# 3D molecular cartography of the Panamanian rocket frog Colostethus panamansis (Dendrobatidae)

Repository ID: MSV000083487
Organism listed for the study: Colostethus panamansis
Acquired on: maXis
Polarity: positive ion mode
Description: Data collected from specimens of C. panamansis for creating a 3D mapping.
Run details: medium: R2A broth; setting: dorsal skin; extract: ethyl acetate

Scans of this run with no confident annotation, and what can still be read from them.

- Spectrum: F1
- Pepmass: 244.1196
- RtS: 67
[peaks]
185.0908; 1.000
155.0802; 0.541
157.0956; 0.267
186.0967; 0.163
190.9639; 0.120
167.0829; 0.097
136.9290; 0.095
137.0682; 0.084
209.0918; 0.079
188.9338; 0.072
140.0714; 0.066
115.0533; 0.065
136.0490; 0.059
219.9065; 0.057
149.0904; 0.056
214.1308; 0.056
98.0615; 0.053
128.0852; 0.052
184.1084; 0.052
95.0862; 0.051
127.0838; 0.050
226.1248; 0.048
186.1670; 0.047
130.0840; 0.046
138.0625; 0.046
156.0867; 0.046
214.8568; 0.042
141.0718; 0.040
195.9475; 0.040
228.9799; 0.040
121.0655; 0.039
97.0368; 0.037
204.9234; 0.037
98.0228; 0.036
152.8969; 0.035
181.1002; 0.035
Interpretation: Low-mass fragments fit 95.0862 C7H11+.

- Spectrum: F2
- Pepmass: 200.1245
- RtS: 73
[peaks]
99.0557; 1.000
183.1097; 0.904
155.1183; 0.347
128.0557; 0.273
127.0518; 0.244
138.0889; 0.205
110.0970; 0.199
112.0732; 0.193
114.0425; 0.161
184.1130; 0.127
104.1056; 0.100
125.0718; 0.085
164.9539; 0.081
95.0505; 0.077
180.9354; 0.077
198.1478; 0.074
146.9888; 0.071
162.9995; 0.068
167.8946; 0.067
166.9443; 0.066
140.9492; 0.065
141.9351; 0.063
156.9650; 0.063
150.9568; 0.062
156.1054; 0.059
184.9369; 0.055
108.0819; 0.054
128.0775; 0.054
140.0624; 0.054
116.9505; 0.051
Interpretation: Low-mass fragments fit 110.0970 C7H12N+, 108.0819 C7H10N+, 104.1056 C5H14NO+.

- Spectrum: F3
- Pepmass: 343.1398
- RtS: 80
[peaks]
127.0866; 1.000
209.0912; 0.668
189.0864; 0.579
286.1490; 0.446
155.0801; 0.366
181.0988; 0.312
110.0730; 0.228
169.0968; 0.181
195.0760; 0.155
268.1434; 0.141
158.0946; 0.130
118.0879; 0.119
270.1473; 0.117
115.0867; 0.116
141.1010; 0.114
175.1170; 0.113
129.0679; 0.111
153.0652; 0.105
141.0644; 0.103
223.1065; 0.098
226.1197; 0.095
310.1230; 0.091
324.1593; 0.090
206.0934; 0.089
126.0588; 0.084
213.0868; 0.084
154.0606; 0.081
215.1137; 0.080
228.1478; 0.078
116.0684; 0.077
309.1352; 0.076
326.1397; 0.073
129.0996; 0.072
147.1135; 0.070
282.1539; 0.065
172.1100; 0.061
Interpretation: Low-mass fragments fit 118.0879 C5H12NO2+, 115.0867 C5H11N2O+. Tentative formulas, best first: C17H19N4O4+ (score 0.36, explains 89%).

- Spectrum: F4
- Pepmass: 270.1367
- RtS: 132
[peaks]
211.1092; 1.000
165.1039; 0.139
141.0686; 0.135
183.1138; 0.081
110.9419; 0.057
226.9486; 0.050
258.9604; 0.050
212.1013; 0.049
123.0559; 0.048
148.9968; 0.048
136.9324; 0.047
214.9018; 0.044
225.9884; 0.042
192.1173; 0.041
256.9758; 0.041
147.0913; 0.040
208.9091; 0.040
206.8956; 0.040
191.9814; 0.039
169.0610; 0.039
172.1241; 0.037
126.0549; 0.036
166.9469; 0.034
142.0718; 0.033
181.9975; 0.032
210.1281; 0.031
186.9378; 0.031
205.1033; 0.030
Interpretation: Not annotated.

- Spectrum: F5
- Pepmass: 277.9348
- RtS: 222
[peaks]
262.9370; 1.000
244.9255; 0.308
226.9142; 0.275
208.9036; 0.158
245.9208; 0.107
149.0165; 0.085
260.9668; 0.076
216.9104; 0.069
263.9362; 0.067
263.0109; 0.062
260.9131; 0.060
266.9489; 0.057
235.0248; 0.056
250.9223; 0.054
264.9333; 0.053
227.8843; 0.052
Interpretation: Likely inorganic or metal-containing ion. This scan alone may not settle the call. Estimated probability 0.57.

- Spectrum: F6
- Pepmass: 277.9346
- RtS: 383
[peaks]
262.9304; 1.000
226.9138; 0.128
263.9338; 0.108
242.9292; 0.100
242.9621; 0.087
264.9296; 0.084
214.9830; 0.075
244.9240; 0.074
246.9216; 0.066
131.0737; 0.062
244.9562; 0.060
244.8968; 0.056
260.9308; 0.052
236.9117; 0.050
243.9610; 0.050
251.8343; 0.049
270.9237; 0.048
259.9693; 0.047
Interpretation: Likely inorganic or metal-containing ion. This scan alone may not settle the call. Estimated probability 0.57.

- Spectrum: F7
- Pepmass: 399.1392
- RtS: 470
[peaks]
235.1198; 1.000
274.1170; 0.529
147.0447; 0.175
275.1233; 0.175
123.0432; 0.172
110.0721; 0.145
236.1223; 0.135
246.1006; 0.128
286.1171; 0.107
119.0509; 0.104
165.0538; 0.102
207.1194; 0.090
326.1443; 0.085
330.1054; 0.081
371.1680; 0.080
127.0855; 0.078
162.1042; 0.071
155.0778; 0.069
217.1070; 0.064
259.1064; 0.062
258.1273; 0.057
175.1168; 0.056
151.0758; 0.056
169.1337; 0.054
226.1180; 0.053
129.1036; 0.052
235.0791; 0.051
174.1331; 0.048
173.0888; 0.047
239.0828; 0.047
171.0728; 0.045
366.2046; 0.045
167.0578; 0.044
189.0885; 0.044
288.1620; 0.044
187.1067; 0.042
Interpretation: Tentative formulas, best first: C21H23N2O4S+ (score 0.09, explains 96%).

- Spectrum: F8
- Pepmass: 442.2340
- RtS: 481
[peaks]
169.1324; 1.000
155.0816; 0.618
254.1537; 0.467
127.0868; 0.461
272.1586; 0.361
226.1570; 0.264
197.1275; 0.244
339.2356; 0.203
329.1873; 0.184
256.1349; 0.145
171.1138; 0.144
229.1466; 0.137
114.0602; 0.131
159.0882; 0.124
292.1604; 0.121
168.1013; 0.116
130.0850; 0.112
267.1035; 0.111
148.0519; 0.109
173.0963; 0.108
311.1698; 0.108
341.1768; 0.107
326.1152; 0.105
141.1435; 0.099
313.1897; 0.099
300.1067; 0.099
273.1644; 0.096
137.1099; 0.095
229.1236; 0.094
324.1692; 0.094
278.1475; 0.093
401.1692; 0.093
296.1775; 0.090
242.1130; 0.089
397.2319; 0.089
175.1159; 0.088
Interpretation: Tentative formulas, best first: C24H32N3O5+ (score 0.21, explains 96%).

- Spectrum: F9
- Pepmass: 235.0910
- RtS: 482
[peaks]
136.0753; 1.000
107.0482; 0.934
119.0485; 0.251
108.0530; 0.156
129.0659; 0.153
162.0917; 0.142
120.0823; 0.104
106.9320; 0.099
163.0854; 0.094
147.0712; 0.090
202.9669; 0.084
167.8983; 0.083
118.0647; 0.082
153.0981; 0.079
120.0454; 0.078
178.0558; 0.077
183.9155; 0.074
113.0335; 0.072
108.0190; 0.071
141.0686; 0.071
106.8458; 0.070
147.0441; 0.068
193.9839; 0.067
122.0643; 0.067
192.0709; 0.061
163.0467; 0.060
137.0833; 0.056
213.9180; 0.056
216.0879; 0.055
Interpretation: Tentative formulas, best first: C12H15N2OS+ (score 0.61, explains 64%). The first would be C12H14N2OS as [M+H]+. Under C12H15N2OS+: main product ions: 163.0854 C9H11N2O+, 162.0917 C10H12NO+, 141.0686 C11H9+, 136.0753 C8H10NO+, 120.0454 C7H6NO+, 119.0485 C8H7O+, 118.0647 C8H8N+, 107.0482 C7H7O+.

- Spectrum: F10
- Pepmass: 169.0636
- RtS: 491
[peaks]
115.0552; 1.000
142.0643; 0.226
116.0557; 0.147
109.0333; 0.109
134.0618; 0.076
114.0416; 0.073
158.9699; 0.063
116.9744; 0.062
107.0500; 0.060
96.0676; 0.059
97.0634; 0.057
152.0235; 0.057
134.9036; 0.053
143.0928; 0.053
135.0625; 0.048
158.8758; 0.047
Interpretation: Tentative formulas, best first: C12H9O+ (score 0.30, explains 29%).

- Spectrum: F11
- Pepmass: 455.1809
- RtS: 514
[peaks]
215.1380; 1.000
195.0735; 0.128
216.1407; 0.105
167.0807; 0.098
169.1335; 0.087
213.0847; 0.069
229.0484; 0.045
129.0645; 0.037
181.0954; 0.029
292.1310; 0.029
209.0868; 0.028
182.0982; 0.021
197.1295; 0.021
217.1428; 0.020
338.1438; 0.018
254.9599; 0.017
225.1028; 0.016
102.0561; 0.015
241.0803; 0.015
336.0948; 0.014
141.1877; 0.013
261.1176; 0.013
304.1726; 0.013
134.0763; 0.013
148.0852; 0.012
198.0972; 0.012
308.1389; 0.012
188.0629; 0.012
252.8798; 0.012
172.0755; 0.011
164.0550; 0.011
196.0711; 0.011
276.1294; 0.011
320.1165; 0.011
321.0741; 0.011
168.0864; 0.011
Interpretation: Tentative formulas, best first: C24H27N2O7+ (score 0.18, explains 94%).

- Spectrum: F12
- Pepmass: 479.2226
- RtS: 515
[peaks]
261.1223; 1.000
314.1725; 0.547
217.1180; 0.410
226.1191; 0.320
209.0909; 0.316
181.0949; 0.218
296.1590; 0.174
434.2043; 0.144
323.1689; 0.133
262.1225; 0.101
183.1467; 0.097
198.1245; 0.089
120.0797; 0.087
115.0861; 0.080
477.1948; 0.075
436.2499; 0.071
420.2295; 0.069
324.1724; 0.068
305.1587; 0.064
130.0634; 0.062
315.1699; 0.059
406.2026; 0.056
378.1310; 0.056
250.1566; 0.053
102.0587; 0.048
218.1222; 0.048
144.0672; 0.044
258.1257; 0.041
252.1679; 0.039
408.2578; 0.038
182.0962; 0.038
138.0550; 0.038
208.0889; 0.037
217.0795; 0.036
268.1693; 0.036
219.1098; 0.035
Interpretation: Precursor loses CH3NO to 434.2043. Low-mass fragments fit 115.0861 C5H11N2O+.

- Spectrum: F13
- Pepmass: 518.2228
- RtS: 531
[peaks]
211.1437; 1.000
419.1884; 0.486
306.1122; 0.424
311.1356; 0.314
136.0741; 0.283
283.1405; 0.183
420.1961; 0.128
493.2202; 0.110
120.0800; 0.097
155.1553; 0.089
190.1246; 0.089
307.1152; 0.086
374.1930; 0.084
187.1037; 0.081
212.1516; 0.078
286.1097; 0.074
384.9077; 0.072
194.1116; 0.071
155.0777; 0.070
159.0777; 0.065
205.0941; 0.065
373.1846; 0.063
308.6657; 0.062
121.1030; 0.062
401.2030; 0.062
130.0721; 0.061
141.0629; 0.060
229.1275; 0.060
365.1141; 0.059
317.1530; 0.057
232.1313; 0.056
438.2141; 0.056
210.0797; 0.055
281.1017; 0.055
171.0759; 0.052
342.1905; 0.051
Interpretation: Low-mass fragments fit 155.1553 C9H19N2+, 121.1030 C9H13+.

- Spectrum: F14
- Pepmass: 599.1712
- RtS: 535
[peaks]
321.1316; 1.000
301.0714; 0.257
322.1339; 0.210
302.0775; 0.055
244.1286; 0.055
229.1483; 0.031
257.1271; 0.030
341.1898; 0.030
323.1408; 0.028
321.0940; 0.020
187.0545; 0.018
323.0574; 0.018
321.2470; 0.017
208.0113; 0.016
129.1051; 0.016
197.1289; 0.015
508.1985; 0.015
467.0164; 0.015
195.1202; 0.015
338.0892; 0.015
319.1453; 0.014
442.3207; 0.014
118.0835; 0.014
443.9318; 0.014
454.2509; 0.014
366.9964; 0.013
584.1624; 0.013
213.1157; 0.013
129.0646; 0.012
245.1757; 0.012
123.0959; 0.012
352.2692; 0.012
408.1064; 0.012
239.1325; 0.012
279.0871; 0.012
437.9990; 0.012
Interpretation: Unknown.

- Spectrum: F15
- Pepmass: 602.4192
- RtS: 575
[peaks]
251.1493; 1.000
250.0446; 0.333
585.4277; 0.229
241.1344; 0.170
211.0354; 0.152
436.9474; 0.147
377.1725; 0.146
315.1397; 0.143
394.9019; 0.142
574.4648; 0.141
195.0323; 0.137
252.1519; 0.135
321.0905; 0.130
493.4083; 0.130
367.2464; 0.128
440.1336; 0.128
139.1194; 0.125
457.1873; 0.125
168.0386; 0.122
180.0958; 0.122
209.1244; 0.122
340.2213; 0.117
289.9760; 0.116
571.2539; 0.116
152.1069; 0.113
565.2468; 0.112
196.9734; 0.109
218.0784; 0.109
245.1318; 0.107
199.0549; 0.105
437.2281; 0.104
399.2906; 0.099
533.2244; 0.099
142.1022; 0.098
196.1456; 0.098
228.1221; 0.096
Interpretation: Low-mass fragments fit 168.0386 C6H6N3O3+. Tentative formulas, best first: C32H61NO7P+ (score 0.20, explains 68%).

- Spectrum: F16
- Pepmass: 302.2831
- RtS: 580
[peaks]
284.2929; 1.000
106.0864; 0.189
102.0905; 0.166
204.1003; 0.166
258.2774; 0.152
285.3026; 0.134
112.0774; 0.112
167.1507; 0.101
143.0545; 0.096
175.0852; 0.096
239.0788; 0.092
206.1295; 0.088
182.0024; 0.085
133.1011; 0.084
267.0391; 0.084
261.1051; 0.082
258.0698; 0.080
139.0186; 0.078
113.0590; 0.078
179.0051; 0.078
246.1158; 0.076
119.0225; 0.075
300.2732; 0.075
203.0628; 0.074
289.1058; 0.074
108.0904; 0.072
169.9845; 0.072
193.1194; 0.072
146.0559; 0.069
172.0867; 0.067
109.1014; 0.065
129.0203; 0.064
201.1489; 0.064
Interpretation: Low-mass fragments fit 106.0864 C4H12NO2+.
